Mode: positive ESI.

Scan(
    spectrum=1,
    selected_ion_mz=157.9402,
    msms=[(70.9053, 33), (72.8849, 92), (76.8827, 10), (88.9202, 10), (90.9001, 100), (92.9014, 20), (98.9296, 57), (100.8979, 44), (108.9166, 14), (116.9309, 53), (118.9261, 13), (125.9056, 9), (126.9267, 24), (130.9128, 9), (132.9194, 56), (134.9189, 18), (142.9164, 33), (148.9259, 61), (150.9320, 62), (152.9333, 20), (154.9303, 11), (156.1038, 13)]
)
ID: Likely inorganic or metal-containing ion. RT = 9.6 min

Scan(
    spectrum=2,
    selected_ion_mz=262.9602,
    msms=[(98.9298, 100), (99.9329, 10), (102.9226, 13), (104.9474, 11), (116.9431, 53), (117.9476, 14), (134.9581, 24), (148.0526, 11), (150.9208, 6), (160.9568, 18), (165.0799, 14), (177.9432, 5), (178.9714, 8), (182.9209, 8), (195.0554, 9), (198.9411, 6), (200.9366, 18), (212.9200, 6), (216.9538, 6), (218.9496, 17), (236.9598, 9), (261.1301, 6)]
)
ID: Likely inorganic or metal-containing ion. RT = 9.6 min

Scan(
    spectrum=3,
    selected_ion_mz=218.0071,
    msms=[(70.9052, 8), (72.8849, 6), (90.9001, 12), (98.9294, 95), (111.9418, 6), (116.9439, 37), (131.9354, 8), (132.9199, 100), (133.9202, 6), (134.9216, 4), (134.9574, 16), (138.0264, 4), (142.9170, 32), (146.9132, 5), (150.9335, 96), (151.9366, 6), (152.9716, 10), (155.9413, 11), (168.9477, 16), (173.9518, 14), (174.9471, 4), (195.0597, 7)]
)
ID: Likely inorganic or metal-containing ion. RT = 9.8 min

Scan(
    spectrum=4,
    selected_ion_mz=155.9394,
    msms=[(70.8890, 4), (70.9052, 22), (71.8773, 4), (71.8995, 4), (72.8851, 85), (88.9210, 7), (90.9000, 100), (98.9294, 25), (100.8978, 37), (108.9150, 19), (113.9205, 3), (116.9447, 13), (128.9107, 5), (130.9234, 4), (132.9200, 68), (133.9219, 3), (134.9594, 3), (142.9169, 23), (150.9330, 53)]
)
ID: Likely inorganic or metal-containing ion. RT = 9.8 min

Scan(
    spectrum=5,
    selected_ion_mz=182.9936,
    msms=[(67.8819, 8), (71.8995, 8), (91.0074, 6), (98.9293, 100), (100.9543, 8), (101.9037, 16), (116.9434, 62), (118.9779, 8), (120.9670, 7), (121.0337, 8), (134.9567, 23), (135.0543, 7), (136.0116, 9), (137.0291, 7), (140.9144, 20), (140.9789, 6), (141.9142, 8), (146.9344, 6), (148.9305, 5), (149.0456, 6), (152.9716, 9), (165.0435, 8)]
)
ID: Likely inorganic or metal-containing ion. RT = 9.9 min

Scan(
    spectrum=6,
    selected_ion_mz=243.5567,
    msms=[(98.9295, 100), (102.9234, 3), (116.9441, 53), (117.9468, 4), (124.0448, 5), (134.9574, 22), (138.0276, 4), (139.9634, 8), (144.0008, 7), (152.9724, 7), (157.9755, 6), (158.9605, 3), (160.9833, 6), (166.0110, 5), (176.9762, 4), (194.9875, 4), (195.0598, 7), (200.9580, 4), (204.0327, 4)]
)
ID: Likely inorganic or metal-containing ion. RT = 10.0 min

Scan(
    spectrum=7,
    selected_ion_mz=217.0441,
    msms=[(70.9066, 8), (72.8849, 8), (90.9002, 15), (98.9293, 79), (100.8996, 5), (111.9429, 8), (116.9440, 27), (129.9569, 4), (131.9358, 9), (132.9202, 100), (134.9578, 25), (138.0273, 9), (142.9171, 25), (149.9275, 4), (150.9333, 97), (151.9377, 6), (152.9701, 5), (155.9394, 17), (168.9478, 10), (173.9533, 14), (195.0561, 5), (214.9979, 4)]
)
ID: Likely inorganic or metal-containing ion. RT = 10.0 min

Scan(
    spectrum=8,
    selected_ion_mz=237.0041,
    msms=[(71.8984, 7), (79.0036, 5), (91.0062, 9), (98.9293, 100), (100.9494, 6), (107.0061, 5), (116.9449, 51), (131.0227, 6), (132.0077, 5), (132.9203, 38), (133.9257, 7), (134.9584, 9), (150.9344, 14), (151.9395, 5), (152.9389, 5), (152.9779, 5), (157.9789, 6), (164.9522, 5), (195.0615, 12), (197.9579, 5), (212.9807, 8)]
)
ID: Likely inorganic or metal-containing ion. RT = 10.0 min

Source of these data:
Listed for the study as a whole: Paenibacillus peoriae KCTC 3763, Pseudomonas fluorescens
MS platform: impact HD
Run details: time: day 7; material: ground coffee culture extract; extract: 50% methanol in water
Title: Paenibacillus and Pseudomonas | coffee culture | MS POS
Keywords: Coffee, Microbial culture
